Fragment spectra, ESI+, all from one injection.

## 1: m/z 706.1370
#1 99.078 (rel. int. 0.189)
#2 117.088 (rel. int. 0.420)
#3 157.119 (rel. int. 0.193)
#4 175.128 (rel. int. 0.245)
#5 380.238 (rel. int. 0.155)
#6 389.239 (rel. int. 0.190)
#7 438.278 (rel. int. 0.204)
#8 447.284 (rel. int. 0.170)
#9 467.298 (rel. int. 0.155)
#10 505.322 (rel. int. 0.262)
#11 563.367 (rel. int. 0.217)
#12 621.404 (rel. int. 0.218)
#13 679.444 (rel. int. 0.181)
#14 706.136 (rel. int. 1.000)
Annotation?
Not annotated. RT = 10.2 min

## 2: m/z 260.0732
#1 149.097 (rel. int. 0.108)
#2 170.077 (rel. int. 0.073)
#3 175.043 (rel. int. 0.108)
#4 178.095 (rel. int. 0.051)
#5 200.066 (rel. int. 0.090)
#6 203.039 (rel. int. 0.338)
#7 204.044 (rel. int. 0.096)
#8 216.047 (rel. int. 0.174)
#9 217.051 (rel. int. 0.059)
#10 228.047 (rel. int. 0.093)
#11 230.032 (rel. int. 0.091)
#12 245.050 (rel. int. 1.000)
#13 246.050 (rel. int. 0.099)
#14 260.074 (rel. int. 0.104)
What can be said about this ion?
Ion C14H14NO2S+, likely [M+H]+ of C14H13NO2S; structure open. RT = 6.7 min.
Peaks:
216.047 C12H10NOS+ (loss of C2H4O)
228.047 C13H10NOS+ (loss of CH4O)
260.074 C14H14NO2S+ (precursor)

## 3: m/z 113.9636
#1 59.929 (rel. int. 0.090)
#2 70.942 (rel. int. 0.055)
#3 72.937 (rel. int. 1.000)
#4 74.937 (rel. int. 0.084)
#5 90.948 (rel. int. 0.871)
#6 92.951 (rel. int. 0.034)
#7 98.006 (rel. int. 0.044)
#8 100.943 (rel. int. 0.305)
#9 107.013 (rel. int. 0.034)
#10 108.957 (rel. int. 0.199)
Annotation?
Reads as inorganic or metal-containing ion. RT = 12.4 min

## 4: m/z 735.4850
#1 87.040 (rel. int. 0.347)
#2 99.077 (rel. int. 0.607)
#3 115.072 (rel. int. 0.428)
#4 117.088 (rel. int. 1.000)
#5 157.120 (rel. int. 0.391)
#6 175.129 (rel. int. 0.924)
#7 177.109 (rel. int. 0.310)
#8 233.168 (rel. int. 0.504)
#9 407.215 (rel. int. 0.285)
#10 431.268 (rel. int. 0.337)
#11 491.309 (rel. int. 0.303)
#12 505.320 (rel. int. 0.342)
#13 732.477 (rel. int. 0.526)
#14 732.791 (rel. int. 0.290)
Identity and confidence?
Not annotated. RT = 10.1 min

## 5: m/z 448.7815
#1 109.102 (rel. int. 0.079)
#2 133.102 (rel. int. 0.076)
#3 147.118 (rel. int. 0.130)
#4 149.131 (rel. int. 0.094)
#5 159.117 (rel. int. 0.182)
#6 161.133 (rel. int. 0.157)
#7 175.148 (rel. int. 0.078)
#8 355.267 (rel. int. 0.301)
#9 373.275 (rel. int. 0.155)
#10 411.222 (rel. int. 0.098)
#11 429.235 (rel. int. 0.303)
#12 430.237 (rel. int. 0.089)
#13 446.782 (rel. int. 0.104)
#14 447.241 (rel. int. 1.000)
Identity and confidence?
By mass alone: 109.102 C8H13+. RT = 5.6 min

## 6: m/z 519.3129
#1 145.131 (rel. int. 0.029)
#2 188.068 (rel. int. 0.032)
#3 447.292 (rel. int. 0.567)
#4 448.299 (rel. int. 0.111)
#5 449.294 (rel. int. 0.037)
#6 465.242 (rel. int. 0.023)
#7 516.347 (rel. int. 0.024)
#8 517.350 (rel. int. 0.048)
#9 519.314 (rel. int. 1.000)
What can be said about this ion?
Ion C24H48NaO10+, likely [M+Na]+ of C24H48O10; structure open. Class: Carboxylic acids and derivatives. RT = 5.7 min.
Candidates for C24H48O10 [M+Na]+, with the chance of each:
CC(O)COC(C)COC(C)COC(C)COC(C)COC(C)COC(C)COCCC(=O)O 0.22
CC(O)COC(C)COC(C)COC(C)COC(C)COC(C)COC(C)COC(C)C(=O)O (in silico) 0.04
CCCCCCCOCCOCCOCCOCCOCCOCCOCCOCCC(=O)O 0.03
CC(CO)OCC(C)OCC(C)OCC(C)OCC(C)OCC(C)OCC(C)OCCC(=O)O (in silico) 0.03
not listed 0.68

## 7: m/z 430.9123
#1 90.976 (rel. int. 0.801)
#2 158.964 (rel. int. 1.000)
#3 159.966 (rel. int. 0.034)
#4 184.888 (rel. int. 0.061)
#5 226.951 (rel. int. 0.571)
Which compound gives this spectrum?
Reads as inorganic or metal-containing ion. RT = 12.3 min

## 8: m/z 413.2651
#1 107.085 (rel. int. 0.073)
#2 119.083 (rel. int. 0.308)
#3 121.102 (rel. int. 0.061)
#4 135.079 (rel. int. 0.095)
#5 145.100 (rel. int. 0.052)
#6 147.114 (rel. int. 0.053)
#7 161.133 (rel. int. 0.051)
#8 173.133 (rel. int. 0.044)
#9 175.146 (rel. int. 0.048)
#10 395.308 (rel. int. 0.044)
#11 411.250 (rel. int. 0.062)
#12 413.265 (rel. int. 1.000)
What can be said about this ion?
Ion C24H38NaO4+, likely [M+Na]+ of C24H38O4; structure open. RT = 6.5 min.
Peaks:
121.102 C9H13+
161.133 C12H17+
173.133 C13H17+
413.265 C24H38NaO4+ (precursor)
Candidates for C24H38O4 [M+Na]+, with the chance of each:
CC(CCC(=O)O)C1CCC2C3CC(=O)C4CC(O)CCC4(C)C3CCC12C 0.25
7alpha-hydroxy-3-oxo-5beta-cholan-24-oate, CC(CCC(=O)O)C1CCC2C3C(O)CC4CC(=O)CCC4(C)C3CCC12C 0.14
12alpha-hydroxy-3-oxo-5beta-cholan-24-oate, CC(CCC(=O)O)C1CCC2C3CCC4CC(=O)CCC4(C)C3CC(O)C12C 0.14
not listed 0.47

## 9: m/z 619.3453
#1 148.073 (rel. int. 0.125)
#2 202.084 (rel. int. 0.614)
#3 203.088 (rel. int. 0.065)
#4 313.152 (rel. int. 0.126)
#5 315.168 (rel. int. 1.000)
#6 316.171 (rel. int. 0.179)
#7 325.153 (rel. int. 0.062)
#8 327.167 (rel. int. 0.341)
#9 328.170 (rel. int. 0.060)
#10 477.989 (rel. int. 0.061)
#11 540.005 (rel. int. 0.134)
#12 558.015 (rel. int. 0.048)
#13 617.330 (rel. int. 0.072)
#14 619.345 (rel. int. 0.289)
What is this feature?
[M+Na]+ of C33H48N4O6, probably Stercobilinogen, CCC1C(=O)NC(Cc2[nH]c(Cc3[nH]c(CC4NC(=O)C(C)C4CC)c(C)c3CCC(=O)O)c(CCC(=O)O)c2C)C1C. RT = 6.0 min.
Candidates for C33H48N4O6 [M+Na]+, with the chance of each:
Stercobilinogen, CCC1C(=O)NC(Cc2[nH]c(Cc3[nH]c(CC4NC(=O)C(C)C4CC)c(C)c3CCC(=O)O)c(CCC(=O)O)c2C)C1C 0.71
not listed 0.29

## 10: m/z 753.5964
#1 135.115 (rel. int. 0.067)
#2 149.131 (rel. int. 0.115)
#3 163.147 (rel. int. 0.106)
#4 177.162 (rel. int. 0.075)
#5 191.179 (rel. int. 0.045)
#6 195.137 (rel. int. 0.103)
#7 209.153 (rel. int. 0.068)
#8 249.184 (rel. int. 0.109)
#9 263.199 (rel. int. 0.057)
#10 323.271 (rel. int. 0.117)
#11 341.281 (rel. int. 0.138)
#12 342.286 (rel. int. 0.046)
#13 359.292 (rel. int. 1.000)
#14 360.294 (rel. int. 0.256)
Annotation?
Ion formula probably C48H81O6+. A better scan would help confirm this. RT = 7.5 min.
Peaks:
135.115 C10H15+
149.131 C11H17+
163.147 C12H19+
177.162 C13H21+
191.179 C14H23+
195.137 C12H19O2+
209.153 C13H21O2+
249.184 C16H25O2+
263.199 C17H27O2+
323.271 C24H35+
341.281 C24H37O+
359.292 C24H39O2+

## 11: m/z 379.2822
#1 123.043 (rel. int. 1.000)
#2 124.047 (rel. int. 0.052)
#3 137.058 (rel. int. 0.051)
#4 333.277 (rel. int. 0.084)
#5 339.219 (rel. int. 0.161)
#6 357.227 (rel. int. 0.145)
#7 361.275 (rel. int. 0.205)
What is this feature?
Ion C23H39O4+, likely [M+H]+ of C23H38O4; structure open. A better scan would help confirm this. RT = 7.6 min.
Peaks:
123.043 C7H7O2+
137.058 C8H9O2+
333.277 C22H37O2+ (loss of CH2O2)
361.275 C23H37O3+ (loss of H2O)

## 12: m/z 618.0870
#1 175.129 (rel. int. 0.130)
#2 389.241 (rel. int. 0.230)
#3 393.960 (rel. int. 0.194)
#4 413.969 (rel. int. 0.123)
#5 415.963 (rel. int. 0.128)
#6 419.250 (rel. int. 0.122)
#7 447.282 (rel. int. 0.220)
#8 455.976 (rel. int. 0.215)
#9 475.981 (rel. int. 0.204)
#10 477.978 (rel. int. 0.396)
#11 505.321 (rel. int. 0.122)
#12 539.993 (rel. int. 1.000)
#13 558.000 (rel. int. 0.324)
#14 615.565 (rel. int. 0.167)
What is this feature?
Unknown. RT = 10.5 min

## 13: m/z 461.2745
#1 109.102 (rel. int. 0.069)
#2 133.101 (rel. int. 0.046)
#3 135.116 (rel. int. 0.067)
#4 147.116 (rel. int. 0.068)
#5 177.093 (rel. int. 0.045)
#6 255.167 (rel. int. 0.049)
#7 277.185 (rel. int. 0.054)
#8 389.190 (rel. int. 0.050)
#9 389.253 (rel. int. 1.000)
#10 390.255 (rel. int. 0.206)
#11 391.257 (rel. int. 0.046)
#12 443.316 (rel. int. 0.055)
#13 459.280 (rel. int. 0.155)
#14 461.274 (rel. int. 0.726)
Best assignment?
Ion C21H42NaO9+, likely [M+Na]+ of C21H42O9; structure open. A better scan would help confirm this. RT = 5.4 min.
Peaks:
109.102 C8H13+
133.101 C10H13+
177.093 C11H13O2+
461.274 C21H42NaO9+ (precursor)
Candidates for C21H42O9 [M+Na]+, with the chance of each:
CCCCCCOCCOCCOCCOCCOCCOCCOCCC(=O)O 0.26
CC(O)COC(C)COC(C)COC(C)COC(C)COC(C)COCCC(=O)O 0.05
not listed 0.69

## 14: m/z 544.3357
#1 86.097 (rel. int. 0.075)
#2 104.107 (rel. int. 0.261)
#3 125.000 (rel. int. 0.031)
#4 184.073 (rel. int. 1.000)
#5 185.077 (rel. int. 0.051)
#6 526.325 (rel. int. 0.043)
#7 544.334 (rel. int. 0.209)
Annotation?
Tentatively the lipid LPC 20:4 (C28H50NO7P, [M+H]+). RT = 6.9 min.
Peaks:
86.097 C5H12N+
104.107 C5H14NO+
184.073 C5H15NO4P+
526.325 C28H49NO6P+ (loss of H2O)
544.334 C28H51NO7P+ (precursor)

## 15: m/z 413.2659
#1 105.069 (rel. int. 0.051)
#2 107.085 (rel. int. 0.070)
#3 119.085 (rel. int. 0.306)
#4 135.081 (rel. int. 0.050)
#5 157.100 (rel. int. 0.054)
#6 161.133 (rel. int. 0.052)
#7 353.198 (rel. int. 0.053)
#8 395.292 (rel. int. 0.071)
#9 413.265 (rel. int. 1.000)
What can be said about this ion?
[M+Na]+ of C24H38O4; a weak lead is 7alpha-hydroxy-3-oxo-5beta-cholan-24-oate, CC(CCC(=O)O)C1CCC2C3C(O)CC4CC(=O)CCC4(C)C3CCC12C or something close to it. RT = 6.5 min.
Peaks:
105.069 C8H9+
135.081 C9H11O+
161.133 C12H17+
413.265 C24H38NaO4+ (precursor)
Candidates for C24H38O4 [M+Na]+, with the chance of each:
7alpha-hydroxy-3-oxo-5beta-cholan-24-oate, CC(CCC(=O)O)C1CCC2C3C(O)CC4CC(=O)CCC4(C)C3CCC12C 0.25
CC(CCC(=O)O)C1CCC2C3CC(=O)C4CC(O)CCC4(C)C3CCC12C 0.17
Apocholic acid, CC(CCC(=O)O)C1CCC2=C3CCC4CC(O)CCC4(C)C3CC(O)C21C 0.13
3beta-Hydroxy-11-oxo-5beta-cholan-24-oic Acid, CC(CCC(=O)O)C1CCC2C3CCC4CC(O)CCC4(C)C3C(=O)CC12C 0.07
not listed 0.38

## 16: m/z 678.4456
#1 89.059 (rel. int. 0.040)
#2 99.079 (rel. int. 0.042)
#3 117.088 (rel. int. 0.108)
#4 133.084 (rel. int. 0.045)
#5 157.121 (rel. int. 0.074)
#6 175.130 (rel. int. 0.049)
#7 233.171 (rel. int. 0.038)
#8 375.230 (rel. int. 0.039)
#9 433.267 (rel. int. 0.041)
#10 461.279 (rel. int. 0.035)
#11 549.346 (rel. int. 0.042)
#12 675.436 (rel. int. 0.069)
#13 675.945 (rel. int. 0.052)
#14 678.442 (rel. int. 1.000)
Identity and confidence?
By mass alone: 89.059 C4H9O2+. RT = 10.3 min

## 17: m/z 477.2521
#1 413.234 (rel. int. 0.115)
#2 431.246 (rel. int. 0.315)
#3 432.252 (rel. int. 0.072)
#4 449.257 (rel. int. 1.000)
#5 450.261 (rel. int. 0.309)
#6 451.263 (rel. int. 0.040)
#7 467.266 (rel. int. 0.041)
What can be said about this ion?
Losses from the precursor: CO to 449.257, CH2O2 to 431.246, CH2O2 + H2O to 413.234. RT = 6.1 min

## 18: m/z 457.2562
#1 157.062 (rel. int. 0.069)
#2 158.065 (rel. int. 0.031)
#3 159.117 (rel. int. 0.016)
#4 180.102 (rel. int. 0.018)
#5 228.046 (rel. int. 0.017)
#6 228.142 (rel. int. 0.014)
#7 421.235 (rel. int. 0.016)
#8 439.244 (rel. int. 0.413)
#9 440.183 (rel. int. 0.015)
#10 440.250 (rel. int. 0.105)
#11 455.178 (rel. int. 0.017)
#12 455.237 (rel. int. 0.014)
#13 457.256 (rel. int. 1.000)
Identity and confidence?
Ion C25H38NaO6+, likely [M+Na]+ of C25H38O6; structure open. RT = 5.2 min.
Peaks:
157.062 C9H10NaO+
439.244 C25H36NaO5+ (loss of H2O)
457.256 C25H38NaO6+ (precursor)

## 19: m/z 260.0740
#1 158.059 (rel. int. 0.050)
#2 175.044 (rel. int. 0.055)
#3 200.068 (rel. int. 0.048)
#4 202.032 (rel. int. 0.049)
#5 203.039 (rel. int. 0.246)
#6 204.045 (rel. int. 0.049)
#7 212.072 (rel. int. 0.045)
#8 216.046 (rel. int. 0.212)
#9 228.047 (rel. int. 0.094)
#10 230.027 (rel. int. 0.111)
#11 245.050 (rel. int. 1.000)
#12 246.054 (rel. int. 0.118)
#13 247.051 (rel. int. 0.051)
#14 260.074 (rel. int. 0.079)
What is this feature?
Ion C14H14NO2S+, likely [M+H]+ of C14H13NO2S; structure open. RT = 6.5 min.
Peaks:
158.059 C10H8NO+
200.068 C12H10NO2+ (loss of C2H4S)
202.032 C11H8NOS+ (loss of C3H6O)
212.072 C13H10NO2+ (loss of CH4S)
216.046 C12H10NOS+ (loss of C2H4O)
228.047 C13H10NOS+ (loss of CH4O)
230.027 C12H8NO2S+ (loss of C2H6)
260.074 C14H14NO2S+ (precursor)

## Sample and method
Species: Rattus norvegicus
MS platform: impact
Method: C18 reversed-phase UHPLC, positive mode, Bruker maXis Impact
Material: cecal content
Repository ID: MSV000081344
